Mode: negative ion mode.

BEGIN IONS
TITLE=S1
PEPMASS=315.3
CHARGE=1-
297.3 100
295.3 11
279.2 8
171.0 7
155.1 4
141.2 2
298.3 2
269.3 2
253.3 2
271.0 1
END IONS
Tentative composition C18H35O4-. Retention time: 83.0 min. Collision energy 35.

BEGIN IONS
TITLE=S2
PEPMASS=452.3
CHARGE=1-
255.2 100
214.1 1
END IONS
Tentative composition C21H43NO7P-. Retention time: 83.2 min. Collision energy 35.

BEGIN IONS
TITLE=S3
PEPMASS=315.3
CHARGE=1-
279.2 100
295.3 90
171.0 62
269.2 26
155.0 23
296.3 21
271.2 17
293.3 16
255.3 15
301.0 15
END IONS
Tentative composition C18H35O4-. Retention time: 83.5 min. Collision energy 35.

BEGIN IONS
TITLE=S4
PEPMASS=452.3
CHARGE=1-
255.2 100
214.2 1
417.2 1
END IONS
Tentative composition C21H43NO7P-. This scan alone may not settle the call. Retention time: 83.7 min. Collision energy 35.

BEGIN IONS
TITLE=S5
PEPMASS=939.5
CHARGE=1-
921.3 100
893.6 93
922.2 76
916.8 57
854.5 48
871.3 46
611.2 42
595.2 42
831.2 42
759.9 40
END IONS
Tentative composition C48H75O18-. Retention time: 83.8 min. Collision energy 35.

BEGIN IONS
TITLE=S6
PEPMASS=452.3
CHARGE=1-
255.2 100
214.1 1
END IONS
Tentatively the lipid LPE 16:0 (C21H44NO7P, [M-H]-). Retention time: 85.2 min. Collision energy 35.

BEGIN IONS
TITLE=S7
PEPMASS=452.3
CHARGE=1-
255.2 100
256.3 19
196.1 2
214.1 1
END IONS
Tentatively the lipid LPE 16:0 (C21H44NO7P, [M-H]-). Retention time: 85.3 min. Collision energy 35.

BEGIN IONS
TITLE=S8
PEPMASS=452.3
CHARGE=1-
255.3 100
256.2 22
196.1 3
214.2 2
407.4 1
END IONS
Tentative composition C21H43NO7P-. This scan alone may not settle the call. Retention time: 85.3 min. Collision energy 35.

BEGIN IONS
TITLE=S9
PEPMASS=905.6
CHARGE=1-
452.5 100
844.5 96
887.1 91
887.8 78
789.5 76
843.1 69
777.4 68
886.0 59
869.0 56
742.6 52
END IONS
Tentative composition C42H87N2O14P2-. This ion alone may not settle the call. Retention time: 85.4 min. Collision energy 35.

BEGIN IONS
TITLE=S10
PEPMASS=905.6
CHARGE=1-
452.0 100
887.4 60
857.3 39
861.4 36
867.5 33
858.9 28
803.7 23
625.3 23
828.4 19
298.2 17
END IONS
Tentative composition C42H87N2O14P2-. This ion alone may not settle the call. Retention time: 85.4 min. Collision energy 35.

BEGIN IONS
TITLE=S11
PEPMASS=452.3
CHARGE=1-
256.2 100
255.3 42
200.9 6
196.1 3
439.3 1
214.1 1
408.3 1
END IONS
Tentative composition C21H43NO7P-. This scan alone may not settle the call. Retention time: 85.4 min. Collision energy 35.

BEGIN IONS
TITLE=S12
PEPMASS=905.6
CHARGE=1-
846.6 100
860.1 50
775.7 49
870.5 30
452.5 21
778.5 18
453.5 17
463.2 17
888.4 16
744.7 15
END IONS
Tentative composition C42H87N2O14P2-. This ion alone may not settle the call. Retention time: 85.4 min. Collision energy 35.

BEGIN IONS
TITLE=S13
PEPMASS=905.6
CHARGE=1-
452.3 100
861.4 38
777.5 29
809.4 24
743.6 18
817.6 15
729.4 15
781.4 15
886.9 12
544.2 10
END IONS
Tentatively the lipid LPE 16:0 (C21H44NO7P, [2M-H]-). This ion alone may not settle the call. Retention time: 85.5 min. Collision energy 35.

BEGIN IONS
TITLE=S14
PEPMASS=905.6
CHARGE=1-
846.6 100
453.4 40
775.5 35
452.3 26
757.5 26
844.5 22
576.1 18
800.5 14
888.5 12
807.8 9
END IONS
Tentative composition C42H87N2O14P2-. This ion alone may not settle the call. Retention time: 85.5 min. Collision energy 35.

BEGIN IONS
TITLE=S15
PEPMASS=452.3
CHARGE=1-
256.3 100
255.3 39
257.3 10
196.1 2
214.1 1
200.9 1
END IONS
Tentatively the lipid LPE 16:0 (C21H44NO7P, [M-H]-). This scan alone may not settle the call. Retention time: 85.5 min. Collision energy 35.

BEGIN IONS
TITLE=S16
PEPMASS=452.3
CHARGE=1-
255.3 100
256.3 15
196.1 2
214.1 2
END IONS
Tentative composition C21H43NO7P-. This scan alone may not settle the call. Retention time: 85.8 min. Collision energy 35.

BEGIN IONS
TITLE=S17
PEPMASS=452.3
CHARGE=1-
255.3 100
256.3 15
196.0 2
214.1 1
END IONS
Tentative composition C21H43NO7P-. This scan alone may not settle the call. Retention time: 85.8 min. Collision energy 35.

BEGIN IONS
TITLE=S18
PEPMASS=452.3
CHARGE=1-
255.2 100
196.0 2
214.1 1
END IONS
Tentatively the lipid LPE 16:0 (C21H44NO7P, [M-H]-). This scan alone may not settle the call. Retention time: 86.0 min. Collision energy 35.

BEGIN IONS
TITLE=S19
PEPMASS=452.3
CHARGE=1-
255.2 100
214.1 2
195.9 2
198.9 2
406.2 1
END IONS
Tentatively the lipid LPE 16:0 (C21H44NO7P, [M-H]-). Retention time: 86.1 min. Collision energy 35.

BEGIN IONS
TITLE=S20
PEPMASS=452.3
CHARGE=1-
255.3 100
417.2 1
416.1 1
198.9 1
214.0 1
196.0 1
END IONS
Tentative composition C21H43NO7P-. This scan alone may not settle the call. Retention time: 86.1 min. Collision energy 35.

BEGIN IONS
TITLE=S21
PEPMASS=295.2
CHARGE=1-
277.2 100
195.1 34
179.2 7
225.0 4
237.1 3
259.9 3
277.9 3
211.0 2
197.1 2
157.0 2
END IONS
C18H31O3-; most likely C18H32O3 as [M-H]-. No structure assigned. Retention time: 86.2 min. Collision energy 35.

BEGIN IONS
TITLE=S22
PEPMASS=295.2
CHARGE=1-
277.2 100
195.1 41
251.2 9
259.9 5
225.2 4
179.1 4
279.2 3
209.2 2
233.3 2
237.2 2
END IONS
Tentative composition C18H31O3-. This scan alone may not settle the call. Retention time: 86.3 min. Collision energy 35.

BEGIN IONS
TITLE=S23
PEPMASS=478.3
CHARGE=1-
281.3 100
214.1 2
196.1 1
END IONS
Tentative composition C23H45NO7P-. This scan alone may not settle the call. Retention time: 87.9 min. Collision energy 35.

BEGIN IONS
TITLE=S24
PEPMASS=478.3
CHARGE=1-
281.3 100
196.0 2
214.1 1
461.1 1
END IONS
Tentative composition C23H45NO7P-. This scan alone may not settle the call. Retention time: 88.0 min. Collision energy 35.

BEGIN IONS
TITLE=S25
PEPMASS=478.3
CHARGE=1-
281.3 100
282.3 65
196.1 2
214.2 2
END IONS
Tentative composition C23H45NO7P-. This scan alone may not settle the call. Retention time: 88.1 min. Collision energy 35.

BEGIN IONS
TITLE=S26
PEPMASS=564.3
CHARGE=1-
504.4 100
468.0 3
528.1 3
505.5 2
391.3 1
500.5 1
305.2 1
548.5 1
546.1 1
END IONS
Tentative composition C27H51NO9P-. Retention time: 90.0 min. Collision energy 35.

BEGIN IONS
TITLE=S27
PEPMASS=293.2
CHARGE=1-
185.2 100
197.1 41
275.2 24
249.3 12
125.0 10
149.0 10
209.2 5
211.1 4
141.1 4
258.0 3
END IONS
Tentative composition C16H30NaO3-. This ion alone may not settle the call. Retention time: 91.3 min. Collision energy 35.

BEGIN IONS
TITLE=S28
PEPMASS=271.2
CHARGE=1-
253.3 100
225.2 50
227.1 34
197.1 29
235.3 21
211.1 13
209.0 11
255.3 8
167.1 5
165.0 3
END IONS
Tentative composition C16H31O3-. This scan alone may not settle the call. Retention time: 91.4 min. Collision energy 35.

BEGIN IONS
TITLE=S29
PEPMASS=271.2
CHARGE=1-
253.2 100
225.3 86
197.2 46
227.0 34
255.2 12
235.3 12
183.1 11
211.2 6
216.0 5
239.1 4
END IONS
Tentative composition C16H31O3-. This scan alone may not settle the call. Retention time: 91.8 min. Collision energy 35.

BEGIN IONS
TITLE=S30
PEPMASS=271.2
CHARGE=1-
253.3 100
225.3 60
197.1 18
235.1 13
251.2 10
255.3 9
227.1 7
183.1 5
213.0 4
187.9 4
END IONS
Tentative composition C16H31O3-. This scan alone may not settle the call. Retention time: 91.9 min. Collision energy 35.

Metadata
Listed for the study as a whole: food metagenome, blank sample
Mass spectrometer: LTQ-FT (Thermo Fisher Scientific)
Sample metadata: food: Tofu; organism: food metagenome
Dataset: Untargeted metabolome analysis of foods using LC-MS (1)
Repository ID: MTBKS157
